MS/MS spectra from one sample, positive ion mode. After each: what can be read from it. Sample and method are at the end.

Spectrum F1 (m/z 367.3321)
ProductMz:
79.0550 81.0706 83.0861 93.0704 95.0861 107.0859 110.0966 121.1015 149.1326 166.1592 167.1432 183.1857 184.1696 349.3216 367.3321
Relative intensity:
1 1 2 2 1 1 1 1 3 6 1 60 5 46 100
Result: [M+H]+ of C22H42N2O2, probably 1,13-diazacyclotetracosane-2,14-dione, O=C1CCCCCCCCCCNC(=O)CCCCCCCCCCN1. Likely class: Lactams. It comes off at 9.5 min.
Candidates for C22H42N2O2 [M+H]+, with the chance of each: 1,13-diazacyclotetracosane-2,14-dione, O=C1CCCCCCCCCCNC(=O)CCCCCCCCCCN1 (77%) | other (23%)
Annotated peaks: m/z 367.3321 C22H43N2O2+ precursor | m/z 349.3216 C22H41N2O+ (loss of H2O) | m/z 184.1696 C11H22NO+ (loss of C11H21NO) | m/z 183.1857 C11H23N2+ (loss of C11H20O2) | m/z 166.1592 C11H20N+ | m/z 149.1326 C11H17+

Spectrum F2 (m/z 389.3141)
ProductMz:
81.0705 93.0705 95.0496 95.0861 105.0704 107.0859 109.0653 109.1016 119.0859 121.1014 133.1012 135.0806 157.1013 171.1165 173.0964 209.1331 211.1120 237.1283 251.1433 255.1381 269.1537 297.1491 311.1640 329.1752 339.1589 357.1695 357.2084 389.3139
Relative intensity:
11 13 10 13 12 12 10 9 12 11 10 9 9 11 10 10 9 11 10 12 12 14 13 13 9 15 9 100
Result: The ion is C22H42N2NaO2+. Another ion of the same compound would help confirm this. It comes off at 9.6 min.
Annotated peaks: m/z 389.3139 C22H42N2NaO2+ precursor | m/z 173.0964 C12H13O+ | m/z 171.1165 C13H15+ | m/z 157.1013 C12H13+ | m/z 135.0806 C9H11O+ | m/z 133.1012 C10H13+ | m/z 121.1014 C9H13+ | m/z 119.0859 C9H11+ | m/z 109.1016 C8H13+ | m/z 109.0653 C7H9O+ | m/z 107.0859 C8H11+ | m/z 105.0704 C8H9+ | m/z 95.0861 C7H11+ | m/z 95.0496 C6H7O+ | m/z 93.0705 C7H9+ | m/z 81.0705 C6H9+

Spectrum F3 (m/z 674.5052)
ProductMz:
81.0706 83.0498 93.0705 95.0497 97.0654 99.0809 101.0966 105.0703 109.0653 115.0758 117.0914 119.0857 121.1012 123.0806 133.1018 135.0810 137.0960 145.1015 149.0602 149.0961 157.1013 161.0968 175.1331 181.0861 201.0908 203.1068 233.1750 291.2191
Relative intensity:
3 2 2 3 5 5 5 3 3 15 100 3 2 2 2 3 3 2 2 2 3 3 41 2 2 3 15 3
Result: [M+NH4]+ of C33H68O12; best candidate, uncertain: PPG (11), CC(O)COC(C)COC(C)COC(C)COC(C)COC(C)COC(C)COC(C)COC(C)COC(C)COC(C)CO. Likely class: Organooxygen compounds. It comes off at 9.6 min.
Candidates for C33H68O12 [M+NH4]+, with the chance of each: PPG (11), CC(O)COC(C)COC(C)COC(C)COC(C)COC(C)COC(C)COC(C)COC(C)COC(C)COC(C)CO (68%) | other (32%)
Annotated peaks: m/z 233.1750 C12H25O4+ | m/z 175.1331 C9H19O3+ | m/z 117.0914 C6H13O2+ | m/z 115.0758 C6H11O2+ | m/z 101.0966 C6H13O+ | m/z 99.0809 C6H11O+ | m/z 97.0654 C6H9O+

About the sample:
Source given for the study: environmental samples
MS platform: Q Exactive
Extract: solid-phase extraction, PPL cartridge
Setting: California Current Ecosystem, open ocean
Material: seawater dissolved organic matter
Dataset: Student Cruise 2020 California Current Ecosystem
